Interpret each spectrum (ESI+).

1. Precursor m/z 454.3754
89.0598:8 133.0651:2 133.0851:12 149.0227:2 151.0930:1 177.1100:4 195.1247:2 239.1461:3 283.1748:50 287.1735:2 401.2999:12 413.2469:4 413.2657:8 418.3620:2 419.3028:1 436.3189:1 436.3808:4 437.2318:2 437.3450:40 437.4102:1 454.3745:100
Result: Tentatively CCCCCCCCCCCOCCOCCOCCOCCOCCOCCO or a related isomer (C23H48O7, [M+NH4]+). Likely class: Organooxygen compounds. (p = 0.50). Observed at 1.3 min.
Ranked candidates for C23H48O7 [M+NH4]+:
  CCCCCCCCCCCOCCOCCOCCOCCOCCOCCO 39%
  CCCCCCCCCC(C)OCCOCCOCCOCCOCCOCCO (in silico) 3%
  something else 58%
Annotated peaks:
  89.0598 C4H9O2+
  133.0651 C9H9O+
  133.0851 C6H13O3+
  283.1748 C12H27O7+
  437.3450 C23H49O7+
  454.3745 C23H52NO7+ precursor

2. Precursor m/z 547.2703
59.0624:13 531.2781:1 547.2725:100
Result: Tentative composition C25H45N2O7P2+. This ion alone may not settle the call. Observed at 2.1 min.

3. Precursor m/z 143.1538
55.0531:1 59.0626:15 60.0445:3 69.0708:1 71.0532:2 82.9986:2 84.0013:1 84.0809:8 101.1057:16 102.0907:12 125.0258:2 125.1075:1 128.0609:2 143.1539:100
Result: Tentative composition C8H19N2+. This spectrum alone may not be enough to confirm it. Observed at 1.3 min.

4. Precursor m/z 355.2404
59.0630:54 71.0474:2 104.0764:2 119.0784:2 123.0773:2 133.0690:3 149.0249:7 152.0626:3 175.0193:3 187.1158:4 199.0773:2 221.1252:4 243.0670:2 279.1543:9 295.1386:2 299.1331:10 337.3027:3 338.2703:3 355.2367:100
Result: Tentative composition C22H31N2O2+. This ion alone may not settle the call. Observed at 1.3 min.

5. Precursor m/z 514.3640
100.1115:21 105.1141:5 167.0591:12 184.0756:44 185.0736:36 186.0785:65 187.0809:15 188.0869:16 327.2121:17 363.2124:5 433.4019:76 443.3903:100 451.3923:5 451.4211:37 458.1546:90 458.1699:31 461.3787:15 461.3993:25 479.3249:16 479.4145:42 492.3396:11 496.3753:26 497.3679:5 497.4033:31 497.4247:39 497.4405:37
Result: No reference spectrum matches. No confident formula. Precursor loses H2O + NH3 to 479.3249. Low-mass fragments fit 100.1115 C6H14N+. Observed at 2.0 min.

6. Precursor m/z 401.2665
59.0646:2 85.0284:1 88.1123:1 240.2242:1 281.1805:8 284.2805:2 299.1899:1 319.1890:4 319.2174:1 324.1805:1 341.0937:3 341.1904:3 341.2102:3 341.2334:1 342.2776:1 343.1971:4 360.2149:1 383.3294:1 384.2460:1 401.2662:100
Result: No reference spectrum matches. No confident formula. Low-mass fragments fit 88.1123 C5H14N+, 85.0284 C4H5O2+. Observed at 1.8 min.

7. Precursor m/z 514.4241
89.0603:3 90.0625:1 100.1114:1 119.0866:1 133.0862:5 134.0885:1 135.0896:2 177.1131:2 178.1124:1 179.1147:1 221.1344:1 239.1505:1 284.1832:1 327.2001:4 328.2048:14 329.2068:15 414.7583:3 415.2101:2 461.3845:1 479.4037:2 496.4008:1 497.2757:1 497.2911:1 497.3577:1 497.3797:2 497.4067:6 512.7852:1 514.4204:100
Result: The ion is C26H58NO8+. What was isolated is the M+2 isotope of that ion. Observed at 1.6 min.

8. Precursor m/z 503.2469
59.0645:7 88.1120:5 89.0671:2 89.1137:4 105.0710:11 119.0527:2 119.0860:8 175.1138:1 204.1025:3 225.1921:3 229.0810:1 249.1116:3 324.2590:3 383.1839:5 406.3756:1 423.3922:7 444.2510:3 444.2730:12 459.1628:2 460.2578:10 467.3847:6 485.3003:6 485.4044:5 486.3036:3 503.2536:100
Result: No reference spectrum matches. No confident formula. Low-mass fragments fit 119.0860 C9H11+, 88.1120 C5H14N+. Observed at 1.8 min.

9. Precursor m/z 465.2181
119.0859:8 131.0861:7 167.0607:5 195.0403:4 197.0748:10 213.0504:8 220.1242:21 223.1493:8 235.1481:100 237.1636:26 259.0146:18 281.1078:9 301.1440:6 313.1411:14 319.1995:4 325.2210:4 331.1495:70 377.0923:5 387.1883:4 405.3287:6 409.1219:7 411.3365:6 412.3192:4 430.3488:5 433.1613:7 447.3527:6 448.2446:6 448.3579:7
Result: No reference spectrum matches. No confident formula. Low-mass fragments fit 131.0861 C10H11+, 119.0859 C9H11+. Observed at 1.9 min.

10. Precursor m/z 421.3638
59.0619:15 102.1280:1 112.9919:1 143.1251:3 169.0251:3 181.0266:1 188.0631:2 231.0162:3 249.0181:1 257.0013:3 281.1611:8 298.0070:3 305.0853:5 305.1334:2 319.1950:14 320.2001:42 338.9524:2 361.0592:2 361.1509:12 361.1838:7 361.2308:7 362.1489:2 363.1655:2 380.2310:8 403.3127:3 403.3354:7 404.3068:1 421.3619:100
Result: Tentative composition C22H49N2O5+. This ion alone may not settle the call. Observed at 1.8 min.

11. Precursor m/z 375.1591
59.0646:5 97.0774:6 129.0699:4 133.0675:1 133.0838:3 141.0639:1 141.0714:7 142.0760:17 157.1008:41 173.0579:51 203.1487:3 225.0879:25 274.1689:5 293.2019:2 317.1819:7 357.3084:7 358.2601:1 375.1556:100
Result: C22H24NaO4+; most likely C22H24O4 as [M+Na]+. No structure assigned. (p = 0.76). Observed at 1.5 min.
Annotated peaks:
  129.0699 C10H9+
  157.1008 C12H13+
  173.0579 C9H10NaO2+
  225.0879 C13H14NaO2+
  375.1556 C22H24NaO4+ precursor

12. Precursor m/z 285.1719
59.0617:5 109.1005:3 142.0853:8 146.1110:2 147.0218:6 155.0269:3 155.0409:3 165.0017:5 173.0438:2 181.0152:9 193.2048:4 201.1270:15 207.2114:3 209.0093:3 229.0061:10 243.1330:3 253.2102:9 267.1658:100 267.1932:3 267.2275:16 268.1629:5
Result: Tentative composition C15H25O5+. May be an in-source fragment. Observed at 1.5 min.

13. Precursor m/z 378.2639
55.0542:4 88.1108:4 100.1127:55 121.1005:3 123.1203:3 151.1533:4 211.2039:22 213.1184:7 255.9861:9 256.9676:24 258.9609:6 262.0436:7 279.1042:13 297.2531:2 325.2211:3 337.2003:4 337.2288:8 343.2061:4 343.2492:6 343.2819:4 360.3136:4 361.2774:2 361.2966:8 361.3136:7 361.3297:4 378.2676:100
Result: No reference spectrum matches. No confident formula. Low-mass fragments fit 100.1127 C6H14N+, 55.0542 C4H7+. Observed at 1.3 min.

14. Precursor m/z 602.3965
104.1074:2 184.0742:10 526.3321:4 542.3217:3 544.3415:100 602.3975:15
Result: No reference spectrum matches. Candidate ion formulas, none certain: C37H52N3O4+, score 0.12. Observed at 1.3 min.

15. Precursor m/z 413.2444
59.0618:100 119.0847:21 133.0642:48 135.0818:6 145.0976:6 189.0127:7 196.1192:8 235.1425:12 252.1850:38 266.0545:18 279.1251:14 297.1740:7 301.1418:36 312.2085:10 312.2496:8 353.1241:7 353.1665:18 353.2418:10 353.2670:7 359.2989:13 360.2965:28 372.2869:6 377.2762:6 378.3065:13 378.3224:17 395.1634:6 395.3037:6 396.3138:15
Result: Tentative composition C24H33N2O4+. Observed at 1.4 min.

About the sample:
Organism or sample type: Homo sapiens
Neuropathy: Neuropathy
Method: reversed-phase LC-MS QTOF positive mode
Clinical group: Pre-diabetic
Material: plasma
Study: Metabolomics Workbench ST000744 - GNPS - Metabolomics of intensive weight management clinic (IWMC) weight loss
Keywords: Metabolomics Workbench, ST000744, MS analysis
